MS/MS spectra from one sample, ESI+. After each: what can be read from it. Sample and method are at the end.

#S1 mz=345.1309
69.0698 (132, C5H9+), 81.0690 (141, C6H9+), 97.0993 (75), 99.0770 (112), 161.0945 (90), 161.1289 (77), 197.1145 (843, C9H18NaO3+), 199.1486 (125, C15H19+), 201.1624 (72), 211.1070 (121), 229.1201 (103), 258.0334 (71), 261.0361 (71, C11H10NaO6+ (C6H12 lost)), 268.0989 (131), 299.1230 (180, C16H20NaO4+ (CH2O2 lost)), 299.1938 (128), 313.1412 (81), 325.1234 (73), 327.1187 (114, C17H20NaO5+ (H2O lost)), 327.2342 (106), 328.0144 (84), 345.1277 (999, C17H22NaO6+ (precursor))
ID: Best ion formula, uncertain: C17H22NaO6+. Confidence 0.76.

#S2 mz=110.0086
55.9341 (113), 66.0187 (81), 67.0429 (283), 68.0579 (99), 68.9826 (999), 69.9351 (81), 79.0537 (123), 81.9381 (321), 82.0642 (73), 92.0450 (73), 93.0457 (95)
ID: Likely inorganic or metal-containing ion. Confidence 0.80.

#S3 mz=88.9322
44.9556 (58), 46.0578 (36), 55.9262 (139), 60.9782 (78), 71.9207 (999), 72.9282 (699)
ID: Likely inorganic or metal-containing ion. Confidence 0.80.

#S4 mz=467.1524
113.9656 (17), 119.0097 (109, C5H4NaO2+), 123.0398 (35), 161.9674 (23), 201.1595 (18), 238.1071 (35), 273.1772 (17), 291.1195 (236, C14H20NaO5+), 299.1410 (22), 305.0833 (45, C10H18NaO9+), 319.1812 (21), 329.1449 (18, C12H25O10+), 333.1279 (34, C16H22NaO6+), 345.1395 (20, C12H25O11+), 346.1507 (32), 358.1282 (34), 393.1566 (19, C20H25O8+ (H3NaO3 lost)), 407.1267 (18), 427.1046 (29), 449.1394 (130, C20H26NaO10+ (H2O lost)), 450.1432 (24), 467.1502 (999, C20H28NaO11+ (precursor))
ID: Best ion formula, uncertain: C20H28NaO11+. Confidence 0.81.

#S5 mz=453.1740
59.0495 (68, C3H7O+), 81.0352 (53), 85.0285 (48, C4H5O2+), 91.0552 (74, C7H7+), 108.0869 (84), 123.0429 (74, C7H7O2+), 166.1307 (61), 181.0109 (82, C6H6NaO5+), 199.0201 (801, C6H8NaO6+), 217.0299 (999, C6H10NaO7+), 218.0322 (66), 226.1326 (74), 227.0508 (47, C8H12NaO6+), 237.1470 (196), 239.1152 (62), 259.0993 (64), 259.1310 (220), 277.1400 (538, C14H22NaO4+), 311.1020 (92), 338.8093 (46), 435.1682 (47), 453.1773 (178, C20H30NaO10+ (precursor))
ID: Best ion formula, uncertain: C20H30NaO10+. Confidence 0.56.

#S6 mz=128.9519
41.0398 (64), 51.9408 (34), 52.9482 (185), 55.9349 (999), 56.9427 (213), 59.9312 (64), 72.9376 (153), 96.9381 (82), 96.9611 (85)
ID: Likely inorganic or metal-containing ion. Confidence 0.80.

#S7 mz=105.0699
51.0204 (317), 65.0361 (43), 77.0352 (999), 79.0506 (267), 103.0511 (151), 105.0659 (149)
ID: Best ion formula, uncertain: C8H9+. This spectrum alone may not be enough to confirm it. Some main peaks are unassigned, so the spectrum may be mixed.

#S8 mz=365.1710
57.0687 (24, C4H9+ (*CCCC)), 99.0796 (21, C6H11O+), 109.0638 (30, C7H9O+), 111.0444 (21, C6H7O2+), 121.0990 (25), 131.0835 (20), 142.0899 (16), 146.9811 (444, C2H5NaO4P+), 160.0907 (21), 164.9905 (99), 179.1040 (16), 195.1149 (17), 203.0450 (85, C6H13NaO4P+), 212.1017 (23), 221.0527 (27), 233.0918 (25, C8H19NaO4P+), 243.2002 (18), 247.0675 (163), 248.0745 (18), 265.0792 (500, C8H19NaO6P+), 321.1448 (45), 365.1685 (999, C14H31NaO7P+ (precursor))
ID: [M+Na]+ of C14H31O7P, probably bis(2-butoxyethyl) 2-hydroxyethyl phosphate, CCCCOCCOP(=O)(OCCO)OCCOCCCC. Class: Organic phosphoric acids and derivatives. Confidence 0.72.
Chance of each structure for C14H31O7P [M+Na]+: bis(2-butoxyethyl) 2-hydroxyethyl phosphate, CCCCOCCOP(=O)(OCCO)OCCOCCCC 0.72; something else 0.28

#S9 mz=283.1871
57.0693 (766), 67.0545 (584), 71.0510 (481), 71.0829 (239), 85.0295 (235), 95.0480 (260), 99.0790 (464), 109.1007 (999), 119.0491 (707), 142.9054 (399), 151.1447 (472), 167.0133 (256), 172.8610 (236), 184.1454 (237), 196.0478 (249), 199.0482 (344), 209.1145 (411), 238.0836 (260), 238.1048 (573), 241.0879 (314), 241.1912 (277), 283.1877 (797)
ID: Precursor loses C5H8O4 to 151.1447. By mass alone: 67.0545 C5H7+, 57.0693 C4H9+.

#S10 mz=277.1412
43.0555 (101), 67.0539 (124, C5H7+), 69.0709 (999, C5H9+), 79.0523 (278), 113.0544 (121), 114.9652 (136), 117.0717 (365), 119.0854 (98, C9H11+), 127.0698 (360), 134.1003 (98), 145.0994 (173), 148.1191 (99), 149.0235 (637), 149.0573 (211, C7H10NaO2+), 149.0924 (126, C8H14NaO+), 183.8897 (97), 187.0972 (174, C9H15O4+ (C5H7Na lost)), 197.0770 (119, C8H14NaO4+ (C6H8 lost)), 199.1076 (82, C12H16NaO+ (C2H6O3 lost)), 213.1609 (255), 236.2040 (208), 277.1421 (548, C14H22NaO4+ (precursor))
ID: Ion C14H22NaO4+, likely [M+Na]+ of C14H22O4; structure open. Another ion of the same compound would help confirm this. Confidence 0.87.

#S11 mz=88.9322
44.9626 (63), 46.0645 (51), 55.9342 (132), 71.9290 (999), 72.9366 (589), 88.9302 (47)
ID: Likely inorganic or metal-containing ion. Confidence 0.80.

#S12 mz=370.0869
57.0709 (71, C4H9+), 109.1005 (89, C8H13+), 122.1040 (69), 138.0531 (252), 139.0624 (310, C7H9NO2+•), 140.0710 (147, C7H10NO2+), 149.1302 (72), 155.0249 (976, C8H8ClO+), 161.1317 (71, C12H17+), 183.0190 (801, C9H8ClO2+), 184.0504 (287), 212.0452 (676, C10H11ClNO2+), 213.0478 (62), 243.2083 (61), 262.0617 (131, C14H13ClNO2+), 263.0615 (64), 264.0727 (59), 310.0647 (333, C15H17ClNO2S+ (C2H4O2 lost)), 322.0827 (369, C16H17ClNO4+ (CH4S lost)), 323.0890 (108), 324.0978 (104, C16H19ClNO4+ (CH2S lost)), 370.0850 (999, C17H21ClNO4S+ (precursor))
ID: Ion C17H21ClNO4S+, likely [M+H]+ of C17H20ClNO4S; structure open. Class: Carboxylic acids and derivatives. Confidence 0.73.
Chance of each structure for C17H20ClNO4S [M+H]+: COC(=O)C(c1ccccc1Cl)N1CCC(SC)C(=CC(=O)O)C1 (in silico) 0.17; something else 0.83

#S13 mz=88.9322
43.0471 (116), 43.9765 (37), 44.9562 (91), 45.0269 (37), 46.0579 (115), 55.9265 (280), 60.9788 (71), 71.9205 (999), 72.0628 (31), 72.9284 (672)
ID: Likely inorganic or metal-containing ion. Confidence 0.80.

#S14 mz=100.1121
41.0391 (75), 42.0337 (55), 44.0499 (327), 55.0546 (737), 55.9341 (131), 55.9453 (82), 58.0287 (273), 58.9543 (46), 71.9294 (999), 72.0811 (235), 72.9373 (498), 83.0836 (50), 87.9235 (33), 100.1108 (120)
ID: Ion C6H14N+, likely [M+H]+ of C6H13N; structure open. Some main peaks are unassigned, so the spectrum may be mixed.

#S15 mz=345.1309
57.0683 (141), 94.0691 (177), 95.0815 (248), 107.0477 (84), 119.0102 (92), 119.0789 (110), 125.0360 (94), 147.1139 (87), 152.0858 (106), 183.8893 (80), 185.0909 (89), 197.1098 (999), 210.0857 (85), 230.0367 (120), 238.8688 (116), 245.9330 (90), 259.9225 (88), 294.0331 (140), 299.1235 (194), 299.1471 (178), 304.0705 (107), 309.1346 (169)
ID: Best ion formula, uncertain: C17H22NaO6+. Some main peaks are unassigned, so the spectrum may be mixed.

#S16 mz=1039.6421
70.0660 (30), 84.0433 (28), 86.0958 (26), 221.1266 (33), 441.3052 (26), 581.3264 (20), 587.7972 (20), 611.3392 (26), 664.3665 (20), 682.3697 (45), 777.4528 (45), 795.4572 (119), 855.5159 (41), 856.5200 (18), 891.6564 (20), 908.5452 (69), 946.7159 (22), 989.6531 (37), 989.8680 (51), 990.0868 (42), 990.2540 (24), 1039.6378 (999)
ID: By mass alone: 86.0958 C5H12N+, 70.0660 C4H8N+.

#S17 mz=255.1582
43.0184 (118, C2H3O+), 43.0551 (154, C3H7+), 55.0552 (139, C4H7+), 67.0540 (74, C5H7+), 81.0702 (95, C6H9+), 84.9283 (82), 85.0278 (108, C4H5O2+), 85.0647 (92, C5H9O+), 93.0692 (95, C7H9+), 95.0832 (88), 98.9828 (65), 107.0479 (83, C7H7O+), 107.0839 (130), 109.0647 (202, C7H9O+), 121.0652 (74, C8H9O+), 123.0796 (200, C8H11O+), 135.0799 (757, C9H11O+), 147.1159 (202, C11H15+), 165.1256 (999), 177.1255 (166), 179.1408 (234), 181.0844 (875, C10H13O3+ (C4H10O lost))
ID: Best ion formula, uncertain: C14H23O4+. Confidence 0.88.

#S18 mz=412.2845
76.0389 (950, C2H6NO2+), 81.0710 (679), 133.1009 (422, C10H13+), 137.0969 (352, C9H13O+), 145.1007 (510, C11H13+), 147.1146 (417), 157.1001 (657, C12H13+), 158.0819 (314, C7H12NO3+), 159.1154 (623, C12H15+), 161.1338 (494), 171.1148 (446), 173.1320 (593, C13H17+), 175.1074 (329), 175.1508 (322), 199.1474 (553, C15H19+), 209.1329 (351, C16H17+), 213.1631 (501, C16H21+), 227.1424 (297, C16H19O+), 319.2415 (578, C24H31+ (C2H7NO3 lost)), 337.2508 (999, C24H33O+ (C2H5NO2 lost)), 394.2728 (439, C26H36NO2+ (H2O lost)), 412.2844 (609, C26H38NO3+ (precursor))
ID: [M+H-2H2O]+ of C26H41NO5; a weak lead is CC(CCC(=O)NCC(=O)O)C1CCC2C3C(O)C=C4CC(O)CCC4(C)C3CCC12C or something close to it. Class: Steroids and steroid derivatives. Confidence 0.50.
Chance of each structure for C26H41NO5 [M+H-2H2O]+: CC(CCC(=O)NCC(=O)O)C1CCC2C3C(O)C=C4CC(O)CCC4(C)C3CCC12C 0.24; something else 0.76

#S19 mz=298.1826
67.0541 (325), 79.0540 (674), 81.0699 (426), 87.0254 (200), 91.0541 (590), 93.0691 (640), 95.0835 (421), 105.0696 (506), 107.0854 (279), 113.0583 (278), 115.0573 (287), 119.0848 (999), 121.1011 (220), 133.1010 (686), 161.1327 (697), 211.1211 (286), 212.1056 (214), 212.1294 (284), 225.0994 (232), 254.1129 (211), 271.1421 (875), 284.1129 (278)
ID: By mass alone: 161.1327 C12H17+, 133.1010 C10H13+, 121.1011 C9H13+, 107.0854 C8H11+, 105.0696 C8H9+, 91.0541 C7H7+, 81.0699 C6H9+, 79.0540 C6H7+, 67.0541 C5H7+.

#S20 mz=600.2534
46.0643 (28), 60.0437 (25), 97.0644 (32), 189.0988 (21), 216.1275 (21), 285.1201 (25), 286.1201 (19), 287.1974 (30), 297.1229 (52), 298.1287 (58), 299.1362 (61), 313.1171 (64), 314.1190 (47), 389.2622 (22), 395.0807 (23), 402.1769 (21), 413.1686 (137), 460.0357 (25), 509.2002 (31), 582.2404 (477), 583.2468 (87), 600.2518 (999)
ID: Precursor loses H2O to 582.2404. By mass alone: 60.0437 C2H6NO+, 46.0643 C2H8N+. Ranked ion formulas (unconfirmed): C30H38N3O10+ 0.25.

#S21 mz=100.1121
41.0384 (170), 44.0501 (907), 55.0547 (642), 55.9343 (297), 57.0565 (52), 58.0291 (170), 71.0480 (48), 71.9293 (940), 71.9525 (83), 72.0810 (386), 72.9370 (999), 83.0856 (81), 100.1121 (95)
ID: Ion C6H14N+, likely [M+H]+ of C6H13N; structure open. Some main peaks are unassigned, so the spectrum may be mixed.

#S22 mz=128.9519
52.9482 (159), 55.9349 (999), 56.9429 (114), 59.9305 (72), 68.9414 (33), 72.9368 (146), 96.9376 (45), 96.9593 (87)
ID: Likely inorganic or metal-containing ion. Confidence 0.80.

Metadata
Organism: Homo sapiens
MS platform: 6545 Q-TOF LC/MS
Study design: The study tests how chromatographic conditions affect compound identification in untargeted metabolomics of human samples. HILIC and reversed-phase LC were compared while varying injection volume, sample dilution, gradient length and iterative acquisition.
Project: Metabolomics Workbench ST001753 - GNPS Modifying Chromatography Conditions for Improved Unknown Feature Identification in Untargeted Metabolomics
Tags: GNPS
Repository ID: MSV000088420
